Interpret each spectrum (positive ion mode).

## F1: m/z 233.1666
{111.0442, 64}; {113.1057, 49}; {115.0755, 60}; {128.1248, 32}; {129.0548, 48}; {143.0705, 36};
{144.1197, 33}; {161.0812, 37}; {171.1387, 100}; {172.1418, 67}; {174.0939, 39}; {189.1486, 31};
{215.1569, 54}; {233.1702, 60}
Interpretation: Losses from the precursor: H2O to 215.1569, C3H9N to 174.0939. Elutes at 6.1 min.

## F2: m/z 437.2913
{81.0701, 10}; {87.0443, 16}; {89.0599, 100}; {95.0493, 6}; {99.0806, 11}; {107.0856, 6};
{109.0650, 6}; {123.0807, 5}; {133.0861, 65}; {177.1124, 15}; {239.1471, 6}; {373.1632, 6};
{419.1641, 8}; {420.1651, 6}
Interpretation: Small ions: 133.0861 C6H13O3+, 123.0807 C8H11O+, 109.0650 C7H9O+, 107.0856 C8H11+, 99.0806 C6H11O+, 95.0493 C6H7O+, 89.0599 C4H9O2+, 87.0443 C4H7O2+, 81.0701 C6H9+. Ranked ion formulas (unconfirmed): C25H41O6+ 0.10. Elutes at 6.1 min.

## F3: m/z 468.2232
{107.0857, 27} = C8H11+; {109.0649, 29} = C7H9O+; {313.1438, 28}; {327.1593, 33} = C20H23O4+; {341.1756, 37} = C21H25O4+; {355.1546, 43} = C21H23O5+;
{369.1701, 57} = C22H25O5+ (loss of CH9NO4); {373.1652, 37} = C21H25O6+ (loss of C2H9NO3); {387.1815, 69} = C22H27O6+ (loss of CH7NO3); {405.1978, 41}; {415.1744, 80} = C23H27O7+ (loss of 2 H2O + NH3); {433.1435, 36};
{433.1900, 100}; {451.2054, 47}
Interpretation: Ion formula C23H34NO9+; adduct and structure open. (p = 0.99). Elutes at 6.3 min.

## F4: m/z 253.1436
{85.0649, 40} = C5H9O+; {107.0856, 20} = C8H11+; {116.1247, 65}; {117.1280, 41} = C7H17O+; {123.0805, 18} = C8H11O+; {151.0755, 24} = C9H11O2+;
{189.1274, 14} = C13H17O+ (loss of CH2O2 + H2O); {205.1224, 23} = C13H17O2+ (loss of CH4O2); {207.1380, 27} = C13H19O2+ (loss of CH2O2); {217.1226, 22} = C14H17O2+ (loss of 2 H2O); {217.1621, 18}; {235.1333, 100} = C14H19O3+ (loss of H2O);
{235.1717, 43}; {253.1431, 29} = precursor
Interpretation: C14H21O4+; most likely C14H20O4 as [M+H]+. No structure assigned. (p = 0.83). Elutes at 6.1 min.

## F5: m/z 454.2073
{313.1440, 33} = C19H21O4+; {327.1595, 37} = C20H23O4+; {341.1382, 26} = C20H21O5+; {355.1541, 42} = C21H23O5+ (loss of CH9NO4); {355.1918, 30}; {359.1494, 32} = C20H23O6+ (loss of C2H9NO3);
{373.1654, 62} = C21H25O6+ (loss of CH7NO3); {383.1867, 30}; {391.1759, 47} = C21H27O7+ (loss of CH5NO2); {401.1594, 65} = C22H25O7+ (loss of 2 H2O + NH3); {401.1986, 40}; {419.1705, 100} = C22H27O8+ (loss of H2O + NH3);
{419.2126, 34}; {437.1835, 60}
Interpretation: C22H32NO9+; most likely C22H28O9 as [M+NH4]+. No structure assigned. Likely class: Prenol lipids. (p = 0.89). Elutes at 6.2 min.

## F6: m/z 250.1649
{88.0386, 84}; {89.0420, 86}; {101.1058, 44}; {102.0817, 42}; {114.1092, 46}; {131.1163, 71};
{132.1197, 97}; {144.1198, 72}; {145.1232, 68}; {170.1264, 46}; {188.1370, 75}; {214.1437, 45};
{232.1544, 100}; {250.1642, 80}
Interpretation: Best ion formula, uncertain: C11H24NO5+. Some main peaks are unassigned, so the spectrum may be mixed. Elutes at 6.2 min.

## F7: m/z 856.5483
{81.0700, 4} = C6H9+; {87.0442, 20} = C4H7O2+; {89.0598, 100} = C4H9O2+; {99.0806, 11} = C6H11O+; {113.0961, 6} = C7H13O+; {131.0704, 5} = C6H11O3+;
{133.0860, 76} = C6H13O3+; {143.1068, 5} = C8H15O2+; {175.0970, 3}; {177.1123, 19} = C8H17O4+; {221.1385, 3}; {231.1596, 4};
{239.1490, 2}; {283.1774, 2}
Interpretation: Best ion formula, uncertain: C38H82NO19+. Likely class: Organooxygen compounds. (p = 0.66). Elutes at 6.1 min.
Candidates for C38H78O19 [M+NH4]+, with the chance of each: CCC(CO)(COCCOCCOCCOCCOCCOCCOCCOCCO)COCCOCCOCCOCCOCCOCCOCCOCCO (in silico) (0.08) | OCCOCCOCCOCCOCCOCCOCCOCCOCCCCOCCOCCOCCOCCOCCOCCOCCOCCOCCO (0.04) | none of these (0.88)

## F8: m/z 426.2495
{79.0544, 12} = C6H7+; {94.0653, 13} = C6H8N+; {96.0808, 100} = C6H10N+; {97.0650, 15} = C6H9O+; {99.0441, 36} = C5H7O2+; {114.0915, 15} = C6H12NO+;
{184.0971, 15} = C9H14NO3+; {231.1385, 12} = C15H19O2+; {345.1706, 17} = C20H25O5+ (loss of C2H11NO2); {373.1651, 17}; {391.1760, 25}; {408.2355, 84};
{409.1870, 13}; {426.2508, 35} = precursor
Interpretation: Best ion formula, uncertain: C22H36NO7+. This scan alone may not settle the call. (p = 0.72). Elutes at 6.2 min.

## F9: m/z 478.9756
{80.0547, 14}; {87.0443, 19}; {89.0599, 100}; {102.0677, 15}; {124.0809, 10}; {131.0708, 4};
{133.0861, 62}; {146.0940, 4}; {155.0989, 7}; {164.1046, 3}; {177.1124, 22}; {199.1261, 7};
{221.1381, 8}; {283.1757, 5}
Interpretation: Small ions: 133.0861 C6H13O3+, 89.0599 C4H9O2+, 87.0443 C4H7O2+. Elutes at 6.2 min.

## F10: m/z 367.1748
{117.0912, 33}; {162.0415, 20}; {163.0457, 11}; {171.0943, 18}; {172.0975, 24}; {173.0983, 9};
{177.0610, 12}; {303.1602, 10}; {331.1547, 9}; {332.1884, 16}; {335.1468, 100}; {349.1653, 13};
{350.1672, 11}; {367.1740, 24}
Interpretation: Ion formula C19H27O7+; adduct and structure open. This scan alone may not settle the call. Elutes at 6.3 min.

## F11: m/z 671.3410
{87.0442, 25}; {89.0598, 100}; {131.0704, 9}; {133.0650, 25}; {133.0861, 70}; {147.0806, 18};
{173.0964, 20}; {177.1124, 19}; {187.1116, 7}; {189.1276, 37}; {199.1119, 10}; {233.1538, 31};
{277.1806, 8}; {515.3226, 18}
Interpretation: Small ions: 133.0861 C6H13O3+, 131.0704 C6H11O3+, 89.0598 C4H9O2+, 87.0442 C4H7O2+. Ranked ion formulas (unconfirmed): C30H56O14P+ 0.36; C37H51O11+ 0.26; C35H52NaO11+ 0.14. Elutes at 6.2 min.

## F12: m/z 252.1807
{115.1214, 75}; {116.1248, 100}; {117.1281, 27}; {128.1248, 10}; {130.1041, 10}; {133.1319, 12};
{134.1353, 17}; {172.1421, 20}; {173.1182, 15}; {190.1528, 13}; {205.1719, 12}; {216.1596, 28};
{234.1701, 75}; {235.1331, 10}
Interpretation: Ion formula C11H26NO5+; adduct and structure open. This scan alone may not settle the call. Some main peaks are unassigned, so the spectrum may be mixed. Elutes at 6.1 min.

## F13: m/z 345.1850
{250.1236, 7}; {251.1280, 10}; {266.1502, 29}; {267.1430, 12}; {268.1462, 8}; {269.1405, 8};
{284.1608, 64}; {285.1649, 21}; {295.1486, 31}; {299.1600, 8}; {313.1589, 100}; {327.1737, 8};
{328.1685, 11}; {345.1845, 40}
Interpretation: Best ion formula, uncertain: C24H25O2+. Elutes at 6.2 min.

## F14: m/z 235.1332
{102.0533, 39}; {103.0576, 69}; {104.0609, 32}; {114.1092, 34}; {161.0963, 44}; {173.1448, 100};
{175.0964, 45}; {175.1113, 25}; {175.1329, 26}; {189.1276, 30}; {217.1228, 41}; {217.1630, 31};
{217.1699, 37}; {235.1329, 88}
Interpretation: Losses from the precursor: H2O to 217.1228, CH2O2 to 189.1276, C2H4O2 to 175.1113. Elutes at 6.1 min.

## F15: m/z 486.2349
{236.1155, 54}; {237.1182, 73}; {238.1220, 40} = C16H16NO+; {315.1678, 39} = C15H25NO6+•; {361.2048, 74}; {362.2089, 49} = C21H30O5+•;
{387.1820, 48} = C22H27O6+ (loss of CH9NO4); {394.2346, 74} = C22H34O6+•; {405.2327, 66}; {423.2325, 82}; {433.1877, 70} = C23H29O8+ (loss of 2 H2O + NH3); {450.2139, 37} = C23H32NO8+ (loss of 2 H2O);
{451.2040, 57}; {468.2267, 100}
Interpretation: Ion formula C23H36NO10+; adduct and structure open. This scan alone may not settle the call. (p = 0.93). Elutes at 6.3 min.

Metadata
Source given for the study: environmental samples
MS platform: Q Exactive
Study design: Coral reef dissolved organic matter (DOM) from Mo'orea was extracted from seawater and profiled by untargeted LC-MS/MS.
Method: Q Exactive LC-MS/MS, PPL extract
Material: seawater DOM (PPL extract)
Setting: coral reef, Mo'orea
Project: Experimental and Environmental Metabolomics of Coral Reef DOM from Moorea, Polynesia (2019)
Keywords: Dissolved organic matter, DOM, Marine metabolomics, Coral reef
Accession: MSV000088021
